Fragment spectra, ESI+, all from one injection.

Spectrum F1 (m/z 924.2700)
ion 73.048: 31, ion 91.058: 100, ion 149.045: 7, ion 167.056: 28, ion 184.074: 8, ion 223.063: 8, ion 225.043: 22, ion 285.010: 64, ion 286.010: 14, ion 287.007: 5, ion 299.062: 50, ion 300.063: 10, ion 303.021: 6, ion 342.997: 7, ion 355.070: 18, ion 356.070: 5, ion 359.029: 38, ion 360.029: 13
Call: Likely siloxane background ion. It comes off at 16.2 min.

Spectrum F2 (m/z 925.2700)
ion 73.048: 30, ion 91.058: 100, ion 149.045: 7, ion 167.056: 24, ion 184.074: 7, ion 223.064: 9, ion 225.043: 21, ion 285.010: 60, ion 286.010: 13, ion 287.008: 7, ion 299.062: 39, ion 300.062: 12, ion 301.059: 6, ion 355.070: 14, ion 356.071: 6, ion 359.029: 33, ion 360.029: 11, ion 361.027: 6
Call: Likely siloxane background ion. It comes off at 16.2 min.

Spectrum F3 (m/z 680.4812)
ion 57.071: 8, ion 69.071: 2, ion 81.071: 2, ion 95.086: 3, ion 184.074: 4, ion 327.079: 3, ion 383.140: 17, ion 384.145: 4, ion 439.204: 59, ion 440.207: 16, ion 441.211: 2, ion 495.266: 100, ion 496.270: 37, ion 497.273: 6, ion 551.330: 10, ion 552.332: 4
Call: [M+NH4]+ of C42H63O4P; a weak lead is Tris(2,4-di-tert-butylphenyl)phosphate, CC(C)(C)c1ccc(OP(=O)(Oc2ccc(C(C)(C)C)cc2C(C)(C)C)Oc2ccc(C(C)(C)C)cc2C(C)(C)C)c(C(C)(C)C)c1 or something close to it. It comes off at 16.3 min.
Structure candidates for C42H63O4P [M+NH4]+, most likely first: Tris(2,4-di-tert-butylphenyl)phosphate, CC(C)(C)c1ccc(OP(=O)(Oc2ccc(C(C)(C)C)cc2C(C)(C)C)Oc2ccc(C(C)(C)C)cc2C(C)(C)C)c(C(C)(C)C)c1 47%; tris(3,5-ditert-butylphenyl) phosphate, CC(C)(C)c1cc(OP(=O)(Oc2cc(C(C)(C)C)cc(C(C)(C)C)c2)Oc2cc(C(C)(C)C)cc(C(C)(C)C)c2)cc(C(C)(C)C)c1 3%; not listed 50%
Annotated peaks: m/z 57.071 C4H9+; m/z 439.204 C26H32O4P+; m/z 495.266 C30H40O4P+ (loss of C12H27N); m/z 551.330 C34H48O4P+ (loss of C8H19N)

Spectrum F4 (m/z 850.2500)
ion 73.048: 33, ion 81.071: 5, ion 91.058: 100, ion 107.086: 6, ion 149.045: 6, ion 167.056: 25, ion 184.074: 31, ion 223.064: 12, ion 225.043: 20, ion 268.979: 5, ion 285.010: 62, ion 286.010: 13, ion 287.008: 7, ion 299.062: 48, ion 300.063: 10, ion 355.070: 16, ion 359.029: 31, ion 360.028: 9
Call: Likely siloxane background ion. It comes off at 16.3 min.

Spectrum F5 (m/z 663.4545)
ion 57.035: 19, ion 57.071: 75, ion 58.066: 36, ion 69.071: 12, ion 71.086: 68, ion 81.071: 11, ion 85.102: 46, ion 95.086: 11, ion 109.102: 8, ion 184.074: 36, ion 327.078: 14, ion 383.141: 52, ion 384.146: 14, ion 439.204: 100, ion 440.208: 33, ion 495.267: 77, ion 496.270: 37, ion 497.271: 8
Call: Small ions: 109.102 C8H13+, 95.086 C7H11+, 85.102 C6H13+, 81.071 C6H9+, 71.086 C5H11+, 69.071 C5H9+. Formula: undetermined. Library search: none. It comes off at 16.3 min.

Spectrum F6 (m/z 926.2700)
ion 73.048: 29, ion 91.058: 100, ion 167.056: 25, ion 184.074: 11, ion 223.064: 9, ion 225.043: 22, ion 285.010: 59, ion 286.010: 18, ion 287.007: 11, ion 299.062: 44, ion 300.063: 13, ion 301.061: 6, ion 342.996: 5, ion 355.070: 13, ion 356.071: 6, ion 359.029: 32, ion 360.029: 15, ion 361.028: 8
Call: Likely siloxane background ion. It comes off at 16.3 min.

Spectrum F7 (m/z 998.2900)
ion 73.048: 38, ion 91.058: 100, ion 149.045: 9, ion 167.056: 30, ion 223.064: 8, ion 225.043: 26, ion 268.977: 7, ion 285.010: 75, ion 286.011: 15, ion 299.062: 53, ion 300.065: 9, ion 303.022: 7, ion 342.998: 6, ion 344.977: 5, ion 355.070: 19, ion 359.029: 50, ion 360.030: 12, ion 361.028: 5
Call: Likely siloxane background ion. It comes off at 16.4 min.

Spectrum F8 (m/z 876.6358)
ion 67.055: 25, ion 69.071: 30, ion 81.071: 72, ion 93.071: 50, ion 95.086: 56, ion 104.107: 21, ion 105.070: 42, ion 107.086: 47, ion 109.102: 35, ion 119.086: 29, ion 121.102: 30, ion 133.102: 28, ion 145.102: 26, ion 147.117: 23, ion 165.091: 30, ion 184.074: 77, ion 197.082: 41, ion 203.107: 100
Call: Small ions: 147.117 C11H15+, 145.102 C11H13+, 133.102 C10H13+, 119.086 C9H11+, 109.102 C8H13+, 107.086 C8H11+, 105.070 C8H9+, 104.107 C5H14NO+, 95.086 C7H11+, 93.071 C7H9+, 81.071 C6H9+, 69.071 C5H9+, 67.055 C5H7+. Commonly read as 104.107 (choline), though other structures fit. Formula: undetermined. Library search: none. It comes off at 16.5 min.

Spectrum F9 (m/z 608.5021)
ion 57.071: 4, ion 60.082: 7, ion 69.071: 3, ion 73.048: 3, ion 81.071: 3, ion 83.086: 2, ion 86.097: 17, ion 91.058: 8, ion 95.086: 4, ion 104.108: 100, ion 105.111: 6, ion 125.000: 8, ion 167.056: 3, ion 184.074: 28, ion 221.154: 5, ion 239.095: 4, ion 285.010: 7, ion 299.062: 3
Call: A weak lead: LPC O-25:0, C33H70NO6P, [M+H]+. It comes off at 16.5 min.
Annotated peaks: m/z 60.082 C3H10N+; m/z 86.097 C5H12N+; m/z 104.108 C5H14NO+; m/z 125.000 C2H6O4P+; m/z 184.074 C5H15NO4P+; m/z 221.154 C14H21O2+

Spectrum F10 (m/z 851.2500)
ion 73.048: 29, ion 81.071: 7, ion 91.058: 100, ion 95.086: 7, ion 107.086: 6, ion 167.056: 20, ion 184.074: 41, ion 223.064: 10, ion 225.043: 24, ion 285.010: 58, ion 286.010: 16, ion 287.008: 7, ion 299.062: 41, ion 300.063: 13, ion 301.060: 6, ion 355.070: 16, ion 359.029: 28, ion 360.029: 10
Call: Likely siloxane background ion. It comes off at 16.6 min.

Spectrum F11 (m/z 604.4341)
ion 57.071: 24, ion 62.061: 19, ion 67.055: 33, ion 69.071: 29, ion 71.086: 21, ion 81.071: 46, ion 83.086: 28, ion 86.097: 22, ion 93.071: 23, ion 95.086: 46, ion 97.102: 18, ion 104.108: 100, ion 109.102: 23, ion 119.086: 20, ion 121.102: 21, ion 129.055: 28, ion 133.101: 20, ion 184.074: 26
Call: Formula candidates: C32H63NO7P+ (95% of fragment height). Top candidate: [M+H]+ of C32H62NO7P. If C32H63NO7P+: peaks explained: 184.074 C5H15NO4P+, 133.101 C10H13+, 129.055 C6H9O3+, 119.086 C9H11+, 109.102 C8H13+, 104.108 C5H14NO+, 97.102 C7H13+, 95.086 C7H11+, 93.071 C7H9+, 86.097 C5H12N+, 83.086 C6H11+, 81.071 C6H9+, 71.086 C5H11+, 69.071 C5H9+, 67.055 C5H7+, 62.061 C2H8NO+, 57.071 C4H9+. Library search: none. It comes off at 16.7 min.

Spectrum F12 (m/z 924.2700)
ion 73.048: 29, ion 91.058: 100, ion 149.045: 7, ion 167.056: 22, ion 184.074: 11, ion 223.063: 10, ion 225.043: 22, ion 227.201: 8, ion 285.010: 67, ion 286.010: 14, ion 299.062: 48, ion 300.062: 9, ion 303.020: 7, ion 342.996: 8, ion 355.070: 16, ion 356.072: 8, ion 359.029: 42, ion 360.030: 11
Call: Likely siloxane background ion. It comes off at 16.7 min.

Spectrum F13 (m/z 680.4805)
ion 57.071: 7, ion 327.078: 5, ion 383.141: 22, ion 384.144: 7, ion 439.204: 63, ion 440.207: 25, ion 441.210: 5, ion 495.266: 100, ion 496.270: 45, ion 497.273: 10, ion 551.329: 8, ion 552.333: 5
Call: Best ion formula, uncertain: C42H67NO4P+. It comes off at 17.0 min.
Structure candidates for C42H63O4P [M+NH4]+, most likely first: Tris(2,4-di-tert-butylphenyl)phosphate, CC(C)(C)c1ccc(OP(=O)(Oc2ccc(C(C)(C)C)cc2C(C)(C)C)Oc2ccc(C(C)(C)C)cc2C(C)(C)C)c(C(C)(C)C)c1 30%; not listed 70%
Annotated peaks: m/z 57.071 C4H9+; m/z 383.141 C22H24O4P+; m/z 439.204 C26H32O4P+; m/z 495.266 C30H40O4P+ (loss of C12H27N); m/z 551.329 C34H48O4P+ (loss of C8H19N)

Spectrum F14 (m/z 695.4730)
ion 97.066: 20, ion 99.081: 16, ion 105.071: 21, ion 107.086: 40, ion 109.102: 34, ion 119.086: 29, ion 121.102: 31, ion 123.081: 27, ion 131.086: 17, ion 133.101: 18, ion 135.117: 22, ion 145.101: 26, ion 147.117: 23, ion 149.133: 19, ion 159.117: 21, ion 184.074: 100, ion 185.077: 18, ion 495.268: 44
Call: Small ions: 159.117 C12H15+, 149.133 C11H17+, 147.117 C11H15+, 145.101 C11H13+, 135.117 C10H15+, 133.101 C10H13+, 131.086 C10H11+, 123.081 C8H11O+, 119.086 C9H11+, 109.102 C8H13+, 107.086 C8H11+, 105.071 C8H9+, 99.081 C6H11O+, 97.066 C6H9O+. Formula: undetermined. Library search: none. It comes off at 17.1 min.

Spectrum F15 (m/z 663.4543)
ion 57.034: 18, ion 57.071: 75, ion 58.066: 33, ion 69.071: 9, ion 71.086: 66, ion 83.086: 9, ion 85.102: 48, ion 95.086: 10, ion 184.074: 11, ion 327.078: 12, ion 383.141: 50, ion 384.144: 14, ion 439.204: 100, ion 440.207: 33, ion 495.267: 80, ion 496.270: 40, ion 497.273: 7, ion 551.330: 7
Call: [M+H]+ of C42H63O4P; a weak lead is Tris(2,4-di-tert-butylphenyl)phosphate, CC(C)(C)c1ccc(OP(=O)(Oc2ccc(C(C)(C)C)cc2C(C)(C)C)Oc2ccc(C(C)(C)C)cc2C(C)(C)C)c(C(C)(C)C)c1 or something close to it. It comes off at 17.1 min.
Structure candidates for C42H63O4P [M+H]+, most likely first: Tris(2,4-di-tert-butylphenyl)phosphate, CC(C)(C)c1ccc(OP(=O)(Oc2ccc(C(C)(C)C)cc2C(C)(C)C)Oc2ccc(C(C)(C)C)cc2C(C)(C)C)c(C(C)(C)C)c1 20%; tris(3,5-ditert-butylphenyl) phosphate, CC(C)(C)c1cc(OP(=O)(Oc2cc(C(C)(C)C)cc(C(C)(C)C)c2)Oc2cc(C(C)(C)C)cc(C(C)(C)C)c2)cc(C(C)(C)C)c1 4%; not listed 76%
Annotated peaks: m/z 57.034 C3H5O+; m/z 57.071 C4H9+; m/z 69.071 C5H9+; m/z 71.086 C5H11+; m/z 83.086 C6H11+; m/z 85.102 C6H13+; m/z 95.086 C7H11+; m/z 327.078 C18H16O4P+; m/z 383.141 C22H24O4P+; m/z 439.204 C26H32O4P+; m/z 495.267 C30H40O4P+ (loss of C12H24); m/z 551.330 C34H48O4P+ (loss of C8H16)

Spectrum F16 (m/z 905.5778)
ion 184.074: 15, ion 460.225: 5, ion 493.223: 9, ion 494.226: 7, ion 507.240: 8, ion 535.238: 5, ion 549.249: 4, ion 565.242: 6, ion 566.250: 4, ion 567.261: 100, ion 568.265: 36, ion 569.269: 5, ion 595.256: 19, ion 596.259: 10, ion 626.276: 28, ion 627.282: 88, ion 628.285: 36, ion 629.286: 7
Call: Best ion formula, uncertain: C55H77N4O7+. It comes off at 17.5 min.
Annotated peaks: m/z 184.074 C9H12O4+•; m/z 460.225 C27H30N3O4+; m/z 567.261 C33H35N4O5+; m/z 595.256 C34H35N4O6+; m/z 626.276 C35H38N4O7+•; m/z 627.282 C35H39N4O7+

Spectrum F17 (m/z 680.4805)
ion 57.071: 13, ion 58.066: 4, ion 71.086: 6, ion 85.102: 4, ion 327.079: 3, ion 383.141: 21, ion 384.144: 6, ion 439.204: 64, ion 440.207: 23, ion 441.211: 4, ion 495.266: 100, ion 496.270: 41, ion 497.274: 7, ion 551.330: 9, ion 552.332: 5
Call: Likely Tris(2,4-di-tert-butylphenyl)phosphate, CC(C)(C)c1ccc(OP(=O)(Oc2ccc(C(C)(C)C)cc2C(C)(C)C)Oc2ccc(C(C)(C)C)cc2C(C)(C)C)c(C(C)(C)C)c1 (C42H63O4P, [M+NH4]+). Likely class: Organic phosphoric acids and derivatives. A better scan would help confirm this. It comes off at 17.7 min.
Structure candidates for C42H63O4P [M+NH4]+, most likely first: Tris(2,4-di-tert-butylphenyl)phosphate, CC(C)(C)c1ccc(OP(=O)(Oc2ccc(C(C)(C)C)cc2C(C)(C)C)Oc2ccc(C(C)(C)C)cc2C(C)(C)C)c(C(C)(C)C)c1 75%; not listed 25%
Annotated peaks: m/z 57.071 C4H9+ from *C(C)(C)C; m/z 71.086 C5H11+; m/z 383.141 C22H24O4P+; m/z 439.204 C26H32O4P+; m/z 495.266 C30H40O4P+ (loss of C12H27N); m/z 551.330 C34H48O4P+ (loss of C8H19N)

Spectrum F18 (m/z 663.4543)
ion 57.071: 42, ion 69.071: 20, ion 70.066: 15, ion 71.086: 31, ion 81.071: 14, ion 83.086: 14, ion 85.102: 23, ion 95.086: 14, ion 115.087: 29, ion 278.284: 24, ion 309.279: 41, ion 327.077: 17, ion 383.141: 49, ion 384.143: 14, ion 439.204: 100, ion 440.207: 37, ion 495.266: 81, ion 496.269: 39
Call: Small ions: 115.087 C5H11N2O+, 95.086 C7H11+, 85.102 C6H13+, 83.086 C6H11+, 81.071 C6H9+, 71.086 C5H11+, 70.066 C4H8N+, 69.071 C5H9+. Commonly read as 70.066 (proline immonium), though other structures fit. Formula: undetermined. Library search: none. It comes off at 18.0 min.

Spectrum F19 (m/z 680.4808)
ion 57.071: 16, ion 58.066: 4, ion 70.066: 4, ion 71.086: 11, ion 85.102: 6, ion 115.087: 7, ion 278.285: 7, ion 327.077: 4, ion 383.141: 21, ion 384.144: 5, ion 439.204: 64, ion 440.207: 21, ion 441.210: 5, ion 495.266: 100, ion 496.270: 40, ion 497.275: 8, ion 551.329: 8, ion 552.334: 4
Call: Best ion formula, uncertain: C42H67NO4P+. This ion alone may not settle the call. It comes off at 18.3 min.
Annotated peaks: m/z 57.071 C4H9+; m/z 71.086 C5H11+; m/z 85.102 C6H13+; m/z 278.285 C19H36N+; m/z 383.141 C22H24O4P+; m/z 439.204 C26H32O4P+; m/z 495.266 C30H40O4P+ (loss of C12H27N); m/z 551.329 C34H48O4P+ (loss of C8H19N)

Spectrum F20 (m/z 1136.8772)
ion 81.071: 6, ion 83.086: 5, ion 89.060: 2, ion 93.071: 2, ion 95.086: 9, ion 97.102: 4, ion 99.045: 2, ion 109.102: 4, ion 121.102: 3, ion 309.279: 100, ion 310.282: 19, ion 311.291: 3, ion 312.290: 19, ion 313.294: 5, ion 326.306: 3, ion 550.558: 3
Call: Small ions: 95.086 C7H11+, 83.086 C6H11+, 81.071 C6H9+. Formula: undetermined. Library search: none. It comes off at 18.4 min.

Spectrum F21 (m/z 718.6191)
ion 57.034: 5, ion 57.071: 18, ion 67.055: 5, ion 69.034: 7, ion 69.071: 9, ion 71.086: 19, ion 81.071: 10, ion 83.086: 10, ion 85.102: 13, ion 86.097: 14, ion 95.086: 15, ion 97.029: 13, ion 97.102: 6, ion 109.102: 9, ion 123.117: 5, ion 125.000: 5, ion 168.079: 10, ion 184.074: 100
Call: Small ions: 123.117 C9H15+, 109.102 C8H13+, 97.102 C7H13+, 97.029 C5H5O2+, 95.086 C7H11+, 86.097 C5H12N+, 85.102 C6H13+, 83.086 C6H11+, 81.071 C6H9+, 71.086 C5H11+, 69.071 C5H9+, 69.034 C4H5O+, 67.055 C5H7+. Formula: undetermined. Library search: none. It comes off at 18.6 min.

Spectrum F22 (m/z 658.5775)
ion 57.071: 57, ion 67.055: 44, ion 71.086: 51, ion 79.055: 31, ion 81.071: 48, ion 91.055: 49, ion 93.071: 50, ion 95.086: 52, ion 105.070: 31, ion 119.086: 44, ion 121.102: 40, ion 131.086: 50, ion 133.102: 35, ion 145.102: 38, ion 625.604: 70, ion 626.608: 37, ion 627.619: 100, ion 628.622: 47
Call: Small ions: 145.102 C11H13+, 133.102 C10H13+, 131.086 C10H11+, 119.086 C9H11+, 105.070 C8H9+, 95.086 C7H11+, 93.071 C7H9+, 91.055 C7H7+, 81.071 C6H9+, 79.055 C6H7+, 71.086 C5H11+, 67.055 C5H7+. Commonly read as 91.055 (benzyl or tropylium), though other structures fit. Formula: undetermined. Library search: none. It comes off at 18.6 min.

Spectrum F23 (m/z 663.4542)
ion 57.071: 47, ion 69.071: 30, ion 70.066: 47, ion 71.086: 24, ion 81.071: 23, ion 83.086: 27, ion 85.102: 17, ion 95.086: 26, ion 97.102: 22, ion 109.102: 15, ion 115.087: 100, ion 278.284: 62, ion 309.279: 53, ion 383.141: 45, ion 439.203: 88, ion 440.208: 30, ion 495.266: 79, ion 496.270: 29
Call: Small ions: 115.087 C5H11N2O+, 109.102 C8H13+, 97.102 C7H13+, 95.086 C7H11+, 85.102 C6H13+, 83.086 C6H11+, 81.071 C6H9+, 71.086 C5H11+, 70.066 C4H8N+, 69.071 C5H9+, 57.071 C4H9+. Commonly read as 70.066 (proline immonium), though other structures fit. Formula: undetermined. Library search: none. It comes off at 18.6 min.

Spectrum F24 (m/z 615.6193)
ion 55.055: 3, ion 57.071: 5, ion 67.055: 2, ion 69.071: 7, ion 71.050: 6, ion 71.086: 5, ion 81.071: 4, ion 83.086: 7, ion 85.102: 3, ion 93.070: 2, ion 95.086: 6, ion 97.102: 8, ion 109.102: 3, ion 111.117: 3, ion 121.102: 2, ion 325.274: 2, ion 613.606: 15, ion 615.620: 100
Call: Small ions: 111.117 C8H15+, 109.102 C8H13+, 97.102 C7H13+, 95.086 C7H11+, 93.070 C7H9+, 85.102 C6H13+, 83.086 C6H11+, 81.071 C6H9+, 71.086 C5H11+, 71.050 C4H7O+, 69.071 C5H9+, 67.055 C5H7+, 57.071 C4H9+. Formula candidates: C41H79N2O+ (92% of fragment height). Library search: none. It comes off at 18.6 min.

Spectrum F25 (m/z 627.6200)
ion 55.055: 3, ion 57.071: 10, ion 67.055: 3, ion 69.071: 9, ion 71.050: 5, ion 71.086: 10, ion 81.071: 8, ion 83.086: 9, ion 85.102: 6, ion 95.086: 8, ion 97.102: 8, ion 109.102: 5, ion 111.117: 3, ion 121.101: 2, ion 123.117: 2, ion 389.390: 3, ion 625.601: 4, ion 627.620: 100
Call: Small ions: 123.117 C9H15+, 111.117 C8H15+, 109.102 C8H13+, 97.102 C7H13+, 95.086 C7H11+, 85.102 C6H13+, 83.086 C6H11+, 81.071 C6H9+, 71.086 C5H11+, 71.050 C4H7O+, 69.071 C5H9+, 67.055 C5H7+. Formula: undetermined. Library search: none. It comes off at 18.7 min.

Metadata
Sample origin: Theonella swinhoei
Acquired on: Q Exactive
Preparation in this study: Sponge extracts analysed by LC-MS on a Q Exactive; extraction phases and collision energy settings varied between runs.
Extract: 3-phase extraction
Study: Theonella swinhoei (white chemotype)
